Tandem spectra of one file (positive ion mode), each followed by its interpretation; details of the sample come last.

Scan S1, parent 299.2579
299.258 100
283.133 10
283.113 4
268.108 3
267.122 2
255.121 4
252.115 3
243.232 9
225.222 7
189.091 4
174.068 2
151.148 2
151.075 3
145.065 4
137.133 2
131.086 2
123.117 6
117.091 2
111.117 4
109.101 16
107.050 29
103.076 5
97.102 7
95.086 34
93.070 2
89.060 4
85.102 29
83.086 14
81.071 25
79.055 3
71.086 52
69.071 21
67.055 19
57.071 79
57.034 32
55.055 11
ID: Tentatively the lipid MG 15:0 (C18H36O4, [M+H-H2O]+). Estimated probability 0.51. CE 27.5.
Peak assignments: 55.055 C4H7+; 57.034 C3H5O+; 57.071 C4H9+; 67.055 C5H7+; 69.071 C5H9+; 71.086 C5H11+; 81.071 C6H9+; 83.086 C6H11+; 85.102 C6H13+; 95.086 C7H11+; 97.102 C7H13+; 103.076 C5H11O2+; 107.050 C7H7O+; 109.101 C8H13+; 111.117 C8H15+; 123.117 C9H15+; 225.222 C15H29O+ (loss of C3H6O2); 243.232 C15H31O2+ (loss of C3H4O); 299.258 C18H35O3+ (precursor)

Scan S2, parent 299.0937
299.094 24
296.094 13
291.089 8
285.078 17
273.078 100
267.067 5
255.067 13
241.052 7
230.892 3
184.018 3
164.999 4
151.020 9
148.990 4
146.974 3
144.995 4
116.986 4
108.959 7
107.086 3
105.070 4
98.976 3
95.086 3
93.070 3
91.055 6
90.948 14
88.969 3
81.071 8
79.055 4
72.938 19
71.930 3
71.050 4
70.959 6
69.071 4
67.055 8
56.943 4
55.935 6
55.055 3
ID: Reads as iron adduct ion (FeC13H23O4+). Estimated probability 0.69. CE 27.5.

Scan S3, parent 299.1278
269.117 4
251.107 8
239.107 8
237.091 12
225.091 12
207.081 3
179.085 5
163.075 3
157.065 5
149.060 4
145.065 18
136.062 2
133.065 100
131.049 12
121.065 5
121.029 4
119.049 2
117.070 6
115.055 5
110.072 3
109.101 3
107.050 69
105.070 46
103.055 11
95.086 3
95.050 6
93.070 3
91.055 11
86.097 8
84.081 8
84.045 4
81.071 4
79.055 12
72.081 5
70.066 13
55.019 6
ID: Fragments with one fitting formula: 145.065 C10H9O+, 121.065 C8H9O+, 117.070 C9H9+, 107.050 C7H7O+, 105.070 C8H9+, 103.055 C8H7+, 95.050 C6H7O+, 91.055 C7H7+, 86.097 C5H12N+, 84.081 C5H10N+, 79.055 C6H7+. CE 27.5.

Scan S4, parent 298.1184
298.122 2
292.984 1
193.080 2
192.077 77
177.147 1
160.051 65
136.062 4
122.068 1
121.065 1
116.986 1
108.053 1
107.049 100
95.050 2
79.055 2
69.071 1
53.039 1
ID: C16H16N3O3+; most likely C16H15N3O3 as [M+H]+. No structure assigned. Estimated probability 0.83. CE 27.5.
Structure candidates for C16H15N3O3 [M+H]+, most likely first: COC(=O)Nc1nc2ccc(C(O)c3ccccc3)cc2[nH]1 (11%); other (89%)
Peak assignments: 107.049 C7H7O+; 160.051 C8H6N3O+; 192.077 C9H10N3O2+; 298.122 C16H16N3O3+ (precursor)

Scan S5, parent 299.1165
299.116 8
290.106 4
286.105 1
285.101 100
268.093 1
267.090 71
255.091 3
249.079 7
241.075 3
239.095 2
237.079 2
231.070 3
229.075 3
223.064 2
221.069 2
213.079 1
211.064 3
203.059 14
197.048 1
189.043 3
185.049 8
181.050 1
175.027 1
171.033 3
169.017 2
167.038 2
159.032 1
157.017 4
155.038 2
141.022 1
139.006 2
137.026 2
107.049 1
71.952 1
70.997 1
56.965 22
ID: Likely metal adduct ion. Estimated probability 0.77. CE 27.5.

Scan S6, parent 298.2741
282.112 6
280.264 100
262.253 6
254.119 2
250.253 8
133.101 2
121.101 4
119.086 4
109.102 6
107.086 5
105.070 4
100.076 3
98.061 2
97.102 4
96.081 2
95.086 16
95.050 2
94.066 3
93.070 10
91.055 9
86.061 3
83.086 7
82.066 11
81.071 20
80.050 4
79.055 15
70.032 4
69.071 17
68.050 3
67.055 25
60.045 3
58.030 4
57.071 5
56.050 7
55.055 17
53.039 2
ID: Tentatively the lipid SPB 18:2;O2 (C18H35NO2, [M+H]+). Estimated probability 0.51. CE 27.5.
Peak assignments: 55.055 C4H7+; 56.050 C3H6N+; 57.071 C4H9+; 67.055 C5H7+; 69.071 C5H9+; 79.055 C6H7+; 81.071 C6H9+; 82.066 C5H8N+; 83.086 C6H11+; 91.055 C7H7+; 93.070 C7H9+; 95.086 C7H11+; 107.086 C8H11+; 109.102 C8H13+; 121.101 C9H13+; 250.253 C17H32N+ (loss of CH4O2); 262.253 C18H32N+ (loss of 2 H2O); 280.264 C18H34NO+ (loss of H2O)

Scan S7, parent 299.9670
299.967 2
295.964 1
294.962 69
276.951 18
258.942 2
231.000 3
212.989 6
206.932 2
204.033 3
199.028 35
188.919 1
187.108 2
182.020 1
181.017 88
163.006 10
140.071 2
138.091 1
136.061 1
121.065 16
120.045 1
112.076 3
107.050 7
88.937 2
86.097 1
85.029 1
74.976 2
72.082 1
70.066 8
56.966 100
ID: Unassigned. CE 27.5.

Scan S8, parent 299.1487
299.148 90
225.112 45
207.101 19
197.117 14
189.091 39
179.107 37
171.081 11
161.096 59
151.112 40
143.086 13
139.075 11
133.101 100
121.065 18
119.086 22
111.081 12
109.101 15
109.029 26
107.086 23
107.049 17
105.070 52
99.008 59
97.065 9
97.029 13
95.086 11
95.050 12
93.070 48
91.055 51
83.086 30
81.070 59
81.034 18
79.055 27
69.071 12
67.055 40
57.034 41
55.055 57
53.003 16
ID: C15H23O6+; most likely C15H22O6 as [M+H]+. No structure assigned. Estimated probability 0.80. CE 27.5.
Peak assignments: 53.003 C3HO+; 55.055 C4H7+; 57.034 C3H5O+; 67.055 C5H7+; 69.071 C5H9+; 79.055 C6H7+; 81.034 C5H5O+; 81.070 C6H9+; 83.086 C6H11+; 91.055 C7H7+; 93.070 C7H9+; 95.050 C6H7O+; 95.086 C7H11+; 97.029 C5H5O2+; 97.065 C6H9O+; 99.008 C4H3O3+; 105.070 C8H9+; 107.049 C7H7O+; 107.086 C8H11+; 109.029 C6H5O2+; 109.101 C8H13+; 111.081 C7H11O+; 119.086 C9H11+; 121.065 C8H9O+; 133.101 C10H13+; 139.075 C8H11O2+; 143.086 C11H11+; 151.112 C10H15O+; 161.096 C11H13O+; 171.081 C12H11O+; 179.107 C11H15O2+; 189.091 C12H13O2+; 197.117 C11H17O3+; 207.101 C12H15O3+ (loss of C3H8O3); 225.112 C12H17O4+ (loss of C3H6O2); 299.148 C15H23O6+ (precursor)

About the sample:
Study organism: Cucurbita moschata
Instrument: Q Exactive
Dataset: Reference metabolome of Cucurbita moschata, several tissues, redundant spectra removed
